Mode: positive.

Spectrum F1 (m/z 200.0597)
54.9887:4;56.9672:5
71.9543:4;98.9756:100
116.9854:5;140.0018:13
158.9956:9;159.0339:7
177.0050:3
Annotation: Likely calcium adduct ion: CaC7H14NO3+. (p = 0.58). RT 16.0 min.

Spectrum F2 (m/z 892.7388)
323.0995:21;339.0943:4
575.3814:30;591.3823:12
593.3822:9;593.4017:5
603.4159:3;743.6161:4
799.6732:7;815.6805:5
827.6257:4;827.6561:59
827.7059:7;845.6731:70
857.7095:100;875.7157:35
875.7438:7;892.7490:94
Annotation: Best ion formula, uncertain: C55H99NNaO6+. This ion alone may not settle the call. RT 10.3 min.

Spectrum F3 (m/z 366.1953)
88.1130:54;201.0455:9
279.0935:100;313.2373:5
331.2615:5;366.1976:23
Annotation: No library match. Formula candidates: C25H24N3+ 0.52. Small ions: 88.1130 C5H14N+. RT 15.3 min.

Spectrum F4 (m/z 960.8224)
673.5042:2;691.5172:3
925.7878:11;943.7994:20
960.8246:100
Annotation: Best ion formula, uncertain: C57H111NNaO8+. This ion alone may not settle the call. (p = 0.59). RT 10.3 min.

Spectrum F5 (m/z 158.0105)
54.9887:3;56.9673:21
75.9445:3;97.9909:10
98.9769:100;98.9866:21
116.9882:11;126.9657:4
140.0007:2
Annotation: Reads as inorganic or metal-containing ion. (p = 0.80). RT 18.0 min.

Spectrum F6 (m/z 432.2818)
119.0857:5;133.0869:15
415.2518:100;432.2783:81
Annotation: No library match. No confident formula. Small ions: 119.0857 C9H11+. RT 16.9 min.

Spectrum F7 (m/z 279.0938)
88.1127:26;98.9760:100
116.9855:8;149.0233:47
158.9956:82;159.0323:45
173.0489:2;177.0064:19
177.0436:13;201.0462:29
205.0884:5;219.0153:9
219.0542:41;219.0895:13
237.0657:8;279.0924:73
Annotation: Composition C18H16OP+; not identified further. Much of the strong signal is not assigned to this ion. RT 11.9 min.

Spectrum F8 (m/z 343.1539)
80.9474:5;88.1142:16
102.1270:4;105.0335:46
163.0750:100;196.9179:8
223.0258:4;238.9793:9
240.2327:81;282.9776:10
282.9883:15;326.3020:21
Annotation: Fragment formulas: 163.0750 C10H11O2+, 105.0335 C7H5O+. [M+H]+ of C20H22O5; best candidate, uncertain: Di(propylene glycol) dibenzoate, CC(COCC(C)OC(=O)c1ccccc1)OC(=O)c1ccccc1. (p = 0.60). RT 12.9 min.
Ranked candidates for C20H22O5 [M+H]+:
Di(propylene glycol) dibenzoate, CC(COCC(C)OC(=O)c1ccccc1)OC(=O)c1ccccc1 (60%)
3-(3-benzoyloxypropoxy)propyl benzoate, O=C(OCCCOCCCOC(=O)c1ccccc1)c1ccccc1 (5%)
2-(2-benzoyloxypropoxy)propyl benzoate, CC(COC(=O)c1ccccc1)OCC(C)OC(=O)c1ccccc1 (4%)
none of these (31%)

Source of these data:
Source: Homo sapiens
Material: lipid standards
Run type: standard
Data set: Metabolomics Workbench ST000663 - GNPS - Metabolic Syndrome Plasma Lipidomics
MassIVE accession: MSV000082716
